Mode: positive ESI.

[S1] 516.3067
169.134 100 = C9H17N2O+ / 346.197 37 = C15H28N3O6+ / 197.128 28 = C10H17N2O2+ / 155.081 28 = C7H11N2O2+ / 339.238 23 / 516.304 20 = C28H42N3O6+ precursor / 127.087 18 = C6H11N2O+ / 498.295 14 / 367.234 13 / 254.150 11 = C12H20N3O3+ / 226.155 11 = C11H20N3O2+ / 143.016 10 / 268.166 10 = C13H22N3O3+ / 403.218 9 / 86.097 7 = C5H12N+ / 231.134 5 = C10H19N2O4+ / 424.255 5 / 396.262 5 / 89.006 5 / 310.178 5 / 328.187 4 = C15H26N3O5+ / 438.201 4 / 437.699 4 / 339.200 4 / 115.022 4 / 86.061 3 / 249.146 3 / 385.209 3
Call: Best ion formula, uncertain: C28H42N3O6+. (p = 0.62). It comes off at 2.7 min.

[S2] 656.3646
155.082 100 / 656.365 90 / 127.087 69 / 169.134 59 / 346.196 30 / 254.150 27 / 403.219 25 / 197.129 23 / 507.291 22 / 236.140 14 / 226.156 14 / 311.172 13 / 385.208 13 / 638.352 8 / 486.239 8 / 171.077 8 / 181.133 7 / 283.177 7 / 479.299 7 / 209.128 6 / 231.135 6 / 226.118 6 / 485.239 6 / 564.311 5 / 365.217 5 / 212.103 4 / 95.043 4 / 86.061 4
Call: Low-mass fragments fit 171.077 C7H11N2O3+, 169.134 C9H17N2O+, 155.082 C7H11N2O2+, 127.087 C6H11N2O+. It comes off at 2.7 min.

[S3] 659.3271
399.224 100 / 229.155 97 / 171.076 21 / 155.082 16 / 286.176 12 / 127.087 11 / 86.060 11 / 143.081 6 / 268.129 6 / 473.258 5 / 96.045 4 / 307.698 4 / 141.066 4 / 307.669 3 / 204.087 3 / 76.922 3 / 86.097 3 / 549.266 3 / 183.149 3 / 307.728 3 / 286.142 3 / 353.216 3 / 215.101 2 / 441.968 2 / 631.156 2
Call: Low-mass fragments fit 171.076 C7H11N2O3+, 155.082 C7H11N2O2+, 143.081 C6H11N2O2+, 127.087 C6H11N2O+, 86.060 C4H8NO+. It comes off at 2.7 min.

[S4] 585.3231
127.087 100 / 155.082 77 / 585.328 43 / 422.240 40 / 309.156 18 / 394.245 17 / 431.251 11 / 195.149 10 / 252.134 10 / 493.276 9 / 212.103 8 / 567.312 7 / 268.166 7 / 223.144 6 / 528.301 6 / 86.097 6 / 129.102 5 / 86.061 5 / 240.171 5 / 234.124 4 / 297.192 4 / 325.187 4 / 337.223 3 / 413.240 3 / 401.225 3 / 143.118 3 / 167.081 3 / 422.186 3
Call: Low-mass fragments fit 155.082 C7H11N2O2+, 129.102 C6H13N2O+, 127.087 C6H11N2O+. It comes off at 2.7 min.

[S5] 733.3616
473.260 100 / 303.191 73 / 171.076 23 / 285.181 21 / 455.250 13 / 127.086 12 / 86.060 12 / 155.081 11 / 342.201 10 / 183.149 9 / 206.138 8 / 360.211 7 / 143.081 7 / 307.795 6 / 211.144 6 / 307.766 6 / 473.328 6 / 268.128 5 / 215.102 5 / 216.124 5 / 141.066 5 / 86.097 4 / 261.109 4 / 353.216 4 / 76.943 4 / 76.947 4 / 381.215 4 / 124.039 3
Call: Low-mass fragments fit 171.076 C7H11N2O3+, 155.081 C7H11N2O2+, 143.081 C6H11N2O2+, 127.086 C6H11N2O+, 86.060 C4H8NO+. It comes off at 2.7 min.

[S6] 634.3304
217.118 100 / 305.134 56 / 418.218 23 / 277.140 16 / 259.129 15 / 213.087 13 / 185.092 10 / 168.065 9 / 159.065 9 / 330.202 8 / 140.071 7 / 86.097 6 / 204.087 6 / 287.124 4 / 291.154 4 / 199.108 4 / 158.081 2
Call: Low-mass fragments fit 168.065 C8H10NO3+, 159.065 C7H11O4+, 140.071 C7H10NO2+. It comes off at 2.8 min.

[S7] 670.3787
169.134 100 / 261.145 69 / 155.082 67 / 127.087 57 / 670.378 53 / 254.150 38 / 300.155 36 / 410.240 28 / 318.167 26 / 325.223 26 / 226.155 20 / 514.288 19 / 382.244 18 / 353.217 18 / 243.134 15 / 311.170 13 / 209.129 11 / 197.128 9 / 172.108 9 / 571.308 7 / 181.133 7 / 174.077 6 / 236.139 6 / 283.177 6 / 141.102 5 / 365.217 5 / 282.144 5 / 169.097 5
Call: Low-mass fragments fit 174.077 C7H12NO4+, 172.108 C7H14N3O2+, 169.134 C9H17N2O+, 155.082 C7H11N2O2+, 141.102 C7H13N2O+, 127.087 C6H11N2O+. It comes off at 2.8 min.

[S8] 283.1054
283.105 100 = C14H16N2NaO3+ precursor / 135.117 11 = C10H15+ / 95.086 11 = C7H11+ / 107.086 10 = C8H11+ / 97.102 8 = C7H13+ / 89.060 8 / 76.939 7 / 76.943 6 / 248.809 6 / 83.086 6 = C6H11+
Call: Likely cyclo(tyrosyl-prolyl), O=C1NC(Cc2ccc(O)cc2)C(=O)N2CCCC12 or a close isomer (C14H16N2O3, [M+Na]+). Class: Carboxylic acids and derivatives. Another ion of the same compound would help confirm this. (p = 0.80). It comes off at 2.8 min.

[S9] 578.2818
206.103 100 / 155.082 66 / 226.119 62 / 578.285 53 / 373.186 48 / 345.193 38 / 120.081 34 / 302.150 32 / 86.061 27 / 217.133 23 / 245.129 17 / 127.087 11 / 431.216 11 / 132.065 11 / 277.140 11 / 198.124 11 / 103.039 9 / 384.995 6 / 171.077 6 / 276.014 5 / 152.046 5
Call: Low-mass fragments fit 171.077 C7H11N2O3+, 155.082 C7H11N2O2+, 132.065 C5H10NO3+, 127.087 C6H11N2O+, 120.081 C8H10N+, 103.039 C4H7O3+, 86.061 C4H8NO+. It comes off at 2.8 min.

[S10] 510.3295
213.123 100 = C10H17N2O3+ / 199.144 15 = C10H19N2O2+ / 116.071 14 = C5H10NO2+ / 171.149 11 = C9H19N2O+ / 197.129 5 = C10H17N2O2+ / 312.192 4 / 169.134 2
Call: Likely CC(C)C(N)C(=O)NC(C(=O)NC(C(=O)N1CCCC1C(=O)N1CCCC1C(=O)O)C(C)C)C(C)C or a close isomer (C25H43N5O6, [M+H]+). (p = 0.78). It comes off at 2.8 min.
Candidates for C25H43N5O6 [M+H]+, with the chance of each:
78% CC(C)C(N)C(=O)NC(C(=O)NC(C(=O)N1CCCC1C(=O)N1CCCC1C(=O)O)C(C)C)C(C)C
22% not listed

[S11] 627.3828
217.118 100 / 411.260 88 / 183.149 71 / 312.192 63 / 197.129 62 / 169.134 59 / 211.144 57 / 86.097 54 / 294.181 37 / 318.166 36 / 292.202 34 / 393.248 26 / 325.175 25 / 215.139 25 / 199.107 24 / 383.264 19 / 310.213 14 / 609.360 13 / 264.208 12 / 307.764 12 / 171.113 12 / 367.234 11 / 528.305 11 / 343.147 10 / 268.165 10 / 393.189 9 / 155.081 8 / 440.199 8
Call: Low-mass fragments fit 171.113 C8H15N2O2+, 169.134 C9H17N2O+. It comes off at 2.8 min.

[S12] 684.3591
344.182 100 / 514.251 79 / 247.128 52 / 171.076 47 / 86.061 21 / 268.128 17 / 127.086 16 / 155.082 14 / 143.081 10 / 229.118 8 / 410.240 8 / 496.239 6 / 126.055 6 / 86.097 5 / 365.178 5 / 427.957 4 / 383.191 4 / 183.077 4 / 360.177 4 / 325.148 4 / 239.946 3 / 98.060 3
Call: Low-mass fragments fit 171.076 C7H11N2O3+, 155.082 C7H11N2O2+, 143.081 C6H11N2O2+, 127.086 C6H11N2O+, 126.055 C6H8NO2+. It comes off at 2.8 min.

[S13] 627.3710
217.118 100 = C9H17N2O4+ / 411.260 65 / 183.149 50 = C10H19N2O+ / 197.128 50 = C10H17N2O2+ / 169.134 42 = C9H17N2O+ / 86.097 41 = C5H12N+ / 211.144 41 = C11H19N2O2+ / 312.192 40 = C15H26N3O4+ / 318.166 30 = C13H24N3O6+ / 292.203 29 = C16H26N3O2+ / 325.174 26 / 393.246 25 = C15H33N6O6+ / 294.181 24 = C15H24N3O3+ / 215.137 16 / 199.107 14 = C9H15N2O3+ / 171.112 13 / 308.108 11 / 310.212 11 = C16H28N3O3+ / 393.183 11 / 553.280 10 / 383.263 10 / 300.155 10 / 343.142 9 / 264.206 9 / 440.197 7 / 120.065 7 = C4H10NO3+ / 254.062 6 = C6H12N3O8+ / 528.302 6
Call: [M+H]+ of C29H50N6O9; a weak lead is CCC(C)C(NC(=O)C1CCCN1C(=O)C(N)C(C)C)C(=O)NC(C(=O)N1CCCC1C(=O)NC(C(=O)O)C(C)O)C(C)O or something close to it. (p = 0.52). It comes off at 2.8 min.
Candidates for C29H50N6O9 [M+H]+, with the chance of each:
26% CCC(C)C(NC(=O)C1CCCN1C(=O)C(N)C(C)C)C(=O)NC(C(=O)N1CCCC1C(=O)NC(C(=O)O)C(C)O)C(C)O
6% CC(C)CC(NC(=O)C1CCCN1C(=O)C(N)C(C)C)C(=O)NC(C(=O)N1CCCC1C(=O)NC(C(=O)O)C(C)O)C(C)O (in silico)
68% not listed

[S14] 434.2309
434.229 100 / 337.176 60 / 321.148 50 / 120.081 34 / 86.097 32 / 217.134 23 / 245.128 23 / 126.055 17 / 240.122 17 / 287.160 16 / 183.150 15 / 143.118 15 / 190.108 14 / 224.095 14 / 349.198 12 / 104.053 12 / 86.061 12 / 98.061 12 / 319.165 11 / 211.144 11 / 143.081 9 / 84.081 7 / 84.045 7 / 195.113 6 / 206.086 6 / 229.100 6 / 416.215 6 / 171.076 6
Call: Low-mass fragments fit 171.076 C7H11N2O3+, 143.118 C7H15N2O+, 143.081 C6H11N2O2+, 126.055 C6H8NO2+, 120.081 C8H10N+, 98.061 C5H8NO+, 84.045 C4H6NO+. It comes off at 2.9 min.

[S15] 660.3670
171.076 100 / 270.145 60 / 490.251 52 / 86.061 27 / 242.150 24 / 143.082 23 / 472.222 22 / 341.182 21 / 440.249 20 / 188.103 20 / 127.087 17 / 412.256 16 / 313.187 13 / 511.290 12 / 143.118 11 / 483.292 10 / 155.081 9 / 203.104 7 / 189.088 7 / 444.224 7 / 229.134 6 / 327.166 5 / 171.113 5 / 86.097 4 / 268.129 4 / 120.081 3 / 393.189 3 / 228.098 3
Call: Low-mass fragments fit 171.076 C7H11N2O3+, 155.081 C7H11N2O2+, 143.118 C7H15N2O+, 143.082 C6H11N2O2+, 127.087 C6H11N2O+, 86.061 C4H8NO+. It comes off at 2.9 min.

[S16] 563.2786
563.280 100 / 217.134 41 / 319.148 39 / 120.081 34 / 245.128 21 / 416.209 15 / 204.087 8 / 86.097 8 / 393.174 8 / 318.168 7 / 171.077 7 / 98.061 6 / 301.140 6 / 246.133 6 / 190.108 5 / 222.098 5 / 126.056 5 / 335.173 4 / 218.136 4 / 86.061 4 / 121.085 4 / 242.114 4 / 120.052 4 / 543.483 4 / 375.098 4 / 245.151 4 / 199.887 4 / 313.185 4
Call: Low-mass fragments fit 171.077 C7H11N2O3+, 126.056 C6H8NO2+, 120.081 C8H10N+. It comes off at 2.9 min.

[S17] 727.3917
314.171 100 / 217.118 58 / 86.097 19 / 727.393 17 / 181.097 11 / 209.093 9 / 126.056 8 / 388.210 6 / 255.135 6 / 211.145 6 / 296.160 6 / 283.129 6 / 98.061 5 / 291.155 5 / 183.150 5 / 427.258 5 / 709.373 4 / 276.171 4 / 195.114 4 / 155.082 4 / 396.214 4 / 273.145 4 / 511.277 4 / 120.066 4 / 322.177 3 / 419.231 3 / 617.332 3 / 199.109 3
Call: Low-mass fragments fit 98.061 C5H8NO+, 86.097 C5H12N+. It comes off at 2.9 min.

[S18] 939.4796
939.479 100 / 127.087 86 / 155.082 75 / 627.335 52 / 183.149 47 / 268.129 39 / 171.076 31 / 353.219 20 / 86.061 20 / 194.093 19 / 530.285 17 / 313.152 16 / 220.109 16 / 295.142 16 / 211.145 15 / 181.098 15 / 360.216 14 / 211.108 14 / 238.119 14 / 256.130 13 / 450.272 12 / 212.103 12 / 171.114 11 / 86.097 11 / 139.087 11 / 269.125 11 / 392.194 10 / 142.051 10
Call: Low-mass fragments fit 171.076 C7H11N2O3+, 155.082 C7H11N2O2+, 139.087 C7H11N2O+, 127.087 C6H11N2O+. It comes off at 3.0 min.

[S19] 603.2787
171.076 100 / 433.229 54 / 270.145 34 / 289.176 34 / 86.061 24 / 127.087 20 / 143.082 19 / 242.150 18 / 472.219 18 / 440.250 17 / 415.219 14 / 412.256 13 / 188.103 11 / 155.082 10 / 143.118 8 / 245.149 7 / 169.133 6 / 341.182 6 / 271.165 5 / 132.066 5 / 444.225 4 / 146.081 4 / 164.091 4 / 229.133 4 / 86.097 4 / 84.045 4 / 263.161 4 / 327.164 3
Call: Low-mass fragments fit 171.076 C7H11N2O3+, 169.133 C9H17N2O+, 155.082 C7H11N2O2+, 143.118 C7H15N2O+, 143.082 C6H11N2O2+, 127.087 C6H11N2O+, 86.061 C4H8NO+. It comes off at 3.0 min.

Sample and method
Species: Pseudomonas sp.
Mass spectrometer: Q-Exactive
Sample: strain: SVMP4
Data set: Non-targted MS/MS Natural Product Screening of Pseudomonas strains
MassIVE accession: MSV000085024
